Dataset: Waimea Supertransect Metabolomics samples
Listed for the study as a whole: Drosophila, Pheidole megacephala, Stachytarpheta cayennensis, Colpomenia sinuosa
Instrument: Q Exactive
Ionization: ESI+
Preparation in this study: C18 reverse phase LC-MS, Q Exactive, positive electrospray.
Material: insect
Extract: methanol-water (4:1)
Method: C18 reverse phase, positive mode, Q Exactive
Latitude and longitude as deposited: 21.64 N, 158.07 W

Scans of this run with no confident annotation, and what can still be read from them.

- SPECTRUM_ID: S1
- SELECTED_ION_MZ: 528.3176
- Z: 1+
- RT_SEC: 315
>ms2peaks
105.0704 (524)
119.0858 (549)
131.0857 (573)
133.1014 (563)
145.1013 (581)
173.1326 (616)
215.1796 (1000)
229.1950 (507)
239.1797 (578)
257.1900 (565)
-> Best ion formula, uncertain: C27H46NO9+.
Fragment ions: 257.1900 = C18H25O+ | 239.1797 = C18H23+ | 229.1950 = C17H25+ | 215.1796 = C16H23+ | 173.1326 = C13H17+ | 145.1013 = C11H13+ | 133.1014 = C10H13+ | 131.0857 = C10H11+ | 119.0858 = C9H11+ | 105.0704 = C8H9+

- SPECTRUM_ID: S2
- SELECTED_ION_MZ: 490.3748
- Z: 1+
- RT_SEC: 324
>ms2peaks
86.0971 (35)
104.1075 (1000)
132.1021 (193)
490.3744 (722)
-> Likely LDGCC 16:0, CCCCCCCCCCCCCCCC(=O)OCC(O)COC(OCC[N+](C)(C)C)C(=O)[O-] or a close isomer (C26H51NO7, [M+H]+).
Fragment ions: 490.3744 = C26H52NO7+ precursor | 132.1021 = C6H14NO2+ | 104.1075 = C5H14NO+
Structure candidates for C26H51NO7 [M+H]+, most likely first: 0.84 LDGCC 16:0, CCCCCCCCCCCCCCCC(=O)OCC(O)COC(OCC[N+](C)(C)C)C(=O)[O-] | 0.16 something else

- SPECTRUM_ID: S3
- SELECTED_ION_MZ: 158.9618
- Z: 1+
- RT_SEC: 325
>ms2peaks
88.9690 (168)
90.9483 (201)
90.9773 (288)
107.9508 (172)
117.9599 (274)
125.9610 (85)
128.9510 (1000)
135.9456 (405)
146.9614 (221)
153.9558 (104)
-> Likely inorganic or metal-containing ion.

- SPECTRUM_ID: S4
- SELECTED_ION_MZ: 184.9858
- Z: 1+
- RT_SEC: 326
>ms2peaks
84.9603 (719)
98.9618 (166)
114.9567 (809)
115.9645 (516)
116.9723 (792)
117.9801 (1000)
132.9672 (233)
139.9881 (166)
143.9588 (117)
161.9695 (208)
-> Likely inorganic or metal-containing ion.

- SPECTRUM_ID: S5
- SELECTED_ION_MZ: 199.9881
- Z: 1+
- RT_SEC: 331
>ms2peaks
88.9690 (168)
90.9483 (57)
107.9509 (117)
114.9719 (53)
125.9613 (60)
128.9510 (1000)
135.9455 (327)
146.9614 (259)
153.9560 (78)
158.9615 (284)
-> Likely inorganic or metal-containing ion.

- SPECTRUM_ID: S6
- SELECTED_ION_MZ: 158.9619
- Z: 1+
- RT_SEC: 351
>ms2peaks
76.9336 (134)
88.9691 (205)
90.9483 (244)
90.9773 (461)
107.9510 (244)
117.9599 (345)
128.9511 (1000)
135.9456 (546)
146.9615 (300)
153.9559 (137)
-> Likely inorganic or metal-containing ion.

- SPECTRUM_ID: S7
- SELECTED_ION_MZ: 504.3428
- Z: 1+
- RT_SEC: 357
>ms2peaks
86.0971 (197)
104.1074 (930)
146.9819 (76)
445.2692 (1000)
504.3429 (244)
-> A weak lead: LPC O-16:0, C24H52NO6P, [M+Na]+.
Fragment ions: 504.3429 = C24H52NNaO6P+ precursor | 445.2692 = C21H43NaO6P+ (loss of C3H9N) | 146.9819 = C2H5NaO4P+ | 104.1074 = C5H14NO+ | 86.0971 = C5H12N+

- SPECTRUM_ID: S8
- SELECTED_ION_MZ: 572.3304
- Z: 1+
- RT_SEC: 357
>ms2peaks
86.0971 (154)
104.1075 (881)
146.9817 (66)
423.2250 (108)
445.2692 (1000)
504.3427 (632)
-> No annotation.

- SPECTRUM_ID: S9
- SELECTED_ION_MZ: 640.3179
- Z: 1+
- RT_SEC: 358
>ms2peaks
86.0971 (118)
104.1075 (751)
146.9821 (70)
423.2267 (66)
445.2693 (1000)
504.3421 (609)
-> No confident match or formula.

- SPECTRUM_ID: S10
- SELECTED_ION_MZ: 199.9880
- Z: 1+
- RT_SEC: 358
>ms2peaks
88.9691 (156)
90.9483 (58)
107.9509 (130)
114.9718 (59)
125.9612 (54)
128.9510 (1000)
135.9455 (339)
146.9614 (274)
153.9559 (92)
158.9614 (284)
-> Likely inorganic or metal-containing ion.

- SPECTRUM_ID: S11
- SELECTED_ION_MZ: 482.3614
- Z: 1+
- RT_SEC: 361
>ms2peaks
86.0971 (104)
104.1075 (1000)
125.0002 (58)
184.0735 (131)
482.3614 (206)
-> Probably LPC O-16:0, C24H52NO6P, as [M+H]+.
Fragment ions: 482.3614 = C24H53NO6P+ precursor | 184.0735 = C5H15NO4P+ | 125.0002 = C2H6O4P+ | 104.1075 = C5H14NO+ | 86.0971 = C5H12N+

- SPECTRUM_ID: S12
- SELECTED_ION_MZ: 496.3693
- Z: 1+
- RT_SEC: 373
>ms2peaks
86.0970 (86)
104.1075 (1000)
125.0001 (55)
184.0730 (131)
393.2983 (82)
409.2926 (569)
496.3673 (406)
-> No annotation.

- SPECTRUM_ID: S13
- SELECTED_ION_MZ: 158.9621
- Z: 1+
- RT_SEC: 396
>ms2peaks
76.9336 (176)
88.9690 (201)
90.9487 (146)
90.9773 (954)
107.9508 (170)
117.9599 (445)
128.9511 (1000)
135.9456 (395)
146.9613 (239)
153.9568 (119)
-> Likely inorganic or metal-containing ion.

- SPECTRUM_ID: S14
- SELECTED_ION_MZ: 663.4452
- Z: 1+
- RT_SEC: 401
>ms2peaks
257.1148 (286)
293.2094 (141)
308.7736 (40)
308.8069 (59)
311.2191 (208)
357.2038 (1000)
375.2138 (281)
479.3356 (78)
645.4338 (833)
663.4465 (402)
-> C36H64NaO9+; most likely C36H64O9 as [M+Na]+. No structure assigned. A better scan would help confirm this.
Fragment ions: 663.4465 = C36H64NaO9+ precursor | 645.4338 = C36H62NaO8+ (loss of H2O) | 479.3356 = C26H48NaO6+ (loss of C10H16O3) | 357.2038 = C20H30NaO4+ | 311.2191 = C16H32NaO4+ | 293.2094 = C16H30NaO3+ | 257.1148 = C14H18NaO3+

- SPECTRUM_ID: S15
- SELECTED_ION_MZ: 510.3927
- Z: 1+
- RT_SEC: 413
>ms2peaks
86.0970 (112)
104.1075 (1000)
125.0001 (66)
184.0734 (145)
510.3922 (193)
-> Probably LPC O-18:0, C26H56NO6P, as [M+H]+.
Fragment ions: 510.3922 = C26H57NO6P+ precursor | 184.0734 = C5H15NO4P+ | 125.0001 = C2H6O4P+ | 104.1075 = C5H14NO+ | 86.0970 = C5H12N+
